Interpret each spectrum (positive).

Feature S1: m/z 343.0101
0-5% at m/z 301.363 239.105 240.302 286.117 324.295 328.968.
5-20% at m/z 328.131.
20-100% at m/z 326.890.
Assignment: Likely inorganic or metal-containing ion. A better scan would help confirm this. Estimated probability 0.78. RT 50.7 min.

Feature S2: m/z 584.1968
0-5% at m/z 312.094.
5-20% at m/z 313.091 [C14H17O8+] 311.094.
20-100% at m/z 237.076 [C12H13O5+] 239.073 238.076.
Assignment: Ion formula probably C26H34NO14+. Estimated probability 0.76. RT 48.2 min.

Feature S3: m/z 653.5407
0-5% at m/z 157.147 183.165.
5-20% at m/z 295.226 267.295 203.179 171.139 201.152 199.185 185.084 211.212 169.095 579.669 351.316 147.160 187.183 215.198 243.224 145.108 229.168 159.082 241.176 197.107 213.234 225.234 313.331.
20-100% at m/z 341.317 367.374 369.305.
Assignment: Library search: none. Formula: undetermined. Fragments with one fitting formula: 147.160 C6H19N4+, 145.108 C5H13N4O+. RT 52.0 min.

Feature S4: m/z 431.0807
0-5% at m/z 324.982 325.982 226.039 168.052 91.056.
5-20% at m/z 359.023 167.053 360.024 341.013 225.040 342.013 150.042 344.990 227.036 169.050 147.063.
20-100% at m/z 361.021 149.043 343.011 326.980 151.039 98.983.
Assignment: Likely inorganic or metal-containing ion. A better scan would help confirm this. Estimated probability 0.77. RT 50.6 min.

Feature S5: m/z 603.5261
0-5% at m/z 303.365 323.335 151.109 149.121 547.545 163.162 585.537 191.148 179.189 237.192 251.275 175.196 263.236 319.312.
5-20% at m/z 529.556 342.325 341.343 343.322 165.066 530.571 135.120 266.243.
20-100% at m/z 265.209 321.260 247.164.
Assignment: Ion formula probably C39H69O4+. What was isolated is the M+2 isotope of that ion. RT 49.2 min.

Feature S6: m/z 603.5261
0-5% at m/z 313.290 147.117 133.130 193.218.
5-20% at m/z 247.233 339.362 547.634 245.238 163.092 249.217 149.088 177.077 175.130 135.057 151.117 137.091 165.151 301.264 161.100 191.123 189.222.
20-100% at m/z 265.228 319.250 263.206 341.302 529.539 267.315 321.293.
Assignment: Ion formula probably C39H69O4+. What was isolated is the M+2 isotope of that ion. RT 52.4 min.

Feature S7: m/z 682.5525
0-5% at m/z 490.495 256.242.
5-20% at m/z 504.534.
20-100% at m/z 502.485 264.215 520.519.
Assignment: Likely inorganic or metal-containing ion. A better scan would help confirm this. Estimated probability 0.78. RT 52.5 min.

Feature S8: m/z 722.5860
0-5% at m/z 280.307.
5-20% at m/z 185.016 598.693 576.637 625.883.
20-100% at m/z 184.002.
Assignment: Ion formula probably C43H78NO7+. What was isolated is the M+2 isotope of that ion. Estimated probability 0.58. RT 57.4 min.

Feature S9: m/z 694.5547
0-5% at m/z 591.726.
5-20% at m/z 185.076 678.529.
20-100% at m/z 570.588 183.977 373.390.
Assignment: Likely inorganic or metal-containing ion. Estimated probability 0.65. RT 55.4 min.

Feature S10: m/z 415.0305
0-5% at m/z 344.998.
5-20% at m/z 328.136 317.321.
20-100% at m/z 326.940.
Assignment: Likely inorganic or metal-containing ion. A better scan would help confirm this. Estimated probability 0.78. RT 55.7 min.

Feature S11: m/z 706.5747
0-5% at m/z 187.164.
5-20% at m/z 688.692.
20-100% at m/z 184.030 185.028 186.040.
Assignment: Composition C39H81NO7P+; not identified further. A better scan would help confirm this. RT 50.9 min.

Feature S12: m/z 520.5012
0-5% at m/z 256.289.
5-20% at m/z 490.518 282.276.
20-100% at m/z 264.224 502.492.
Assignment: Ion formula probably C34H64NO2+. What was isolated is the M+2 isotope of that ion. RT 50.9 min.

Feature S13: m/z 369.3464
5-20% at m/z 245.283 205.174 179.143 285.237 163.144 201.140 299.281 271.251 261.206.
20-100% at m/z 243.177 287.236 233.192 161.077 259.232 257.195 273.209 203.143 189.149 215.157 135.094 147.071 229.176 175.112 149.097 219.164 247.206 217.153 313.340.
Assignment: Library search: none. Formula: undetermined. Fragments with one fitting formula: 163.144 C7H19N2O2+, 149.097 C10H13O+. RT 51.9 min.

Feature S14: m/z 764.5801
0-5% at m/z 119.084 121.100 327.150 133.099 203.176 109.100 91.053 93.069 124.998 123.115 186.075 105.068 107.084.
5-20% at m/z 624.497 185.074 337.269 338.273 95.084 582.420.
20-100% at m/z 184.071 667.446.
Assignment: Ion formula probably C41H83NO9P+. A better scan would help confirm this. RT 51.7 min.

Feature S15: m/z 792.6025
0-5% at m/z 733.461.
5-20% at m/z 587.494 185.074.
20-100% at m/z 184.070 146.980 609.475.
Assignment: Ion formula probably C43H85NO9P+. What was isolated is the M+2 isotope of that ion. RT 52.4 min.

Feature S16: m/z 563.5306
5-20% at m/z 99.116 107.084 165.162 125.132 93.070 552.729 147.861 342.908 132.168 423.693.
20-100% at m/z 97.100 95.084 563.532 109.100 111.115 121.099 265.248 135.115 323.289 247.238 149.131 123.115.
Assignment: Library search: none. Formula: undetermined. Fragments with one fitting formula: 125.132 C9H17+, 93.070 C7H9+. RT 51.3 min.

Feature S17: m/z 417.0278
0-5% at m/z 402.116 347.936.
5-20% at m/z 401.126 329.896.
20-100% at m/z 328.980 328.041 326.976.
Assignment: Likely inorganic or metal-containing ion. Estimated probability 0.65. RT 55.8 min.

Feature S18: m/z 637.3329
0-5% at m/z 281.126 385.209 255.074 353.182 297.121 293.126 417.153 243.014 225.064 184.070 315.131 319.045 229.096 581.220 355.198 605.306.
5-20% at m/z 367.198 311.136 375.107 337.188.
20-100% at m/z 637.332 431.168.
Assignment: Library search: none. Formula candidates: C32H49N2O11+ (score 0.10, explains 95%). RT 48.8 min.

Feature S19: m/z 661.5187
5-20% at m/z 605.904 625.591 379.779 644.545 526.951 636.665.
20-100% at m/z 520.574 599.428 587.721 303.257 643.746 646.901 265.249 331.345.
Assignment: Likely inorganic or metal-containing ion. Estimated probability 0.65. RT 51.9 min.

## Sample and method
Species: Homo sapiens
Acquired on: LTQ Orbitrap Velos
Study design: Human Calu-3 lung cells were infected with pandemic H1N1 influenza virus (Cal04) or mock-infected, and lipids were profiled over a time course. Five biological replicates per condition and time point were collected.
Treatment: pandemic H1N1 influenza virus (Cal04)
Time: 36 h
Strain: Calu-3
Extract: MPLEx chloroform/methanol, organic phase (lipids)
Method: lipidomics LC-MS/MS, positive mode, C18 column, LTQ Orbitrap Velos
Material: cultured lung cells, lipid extract
Project: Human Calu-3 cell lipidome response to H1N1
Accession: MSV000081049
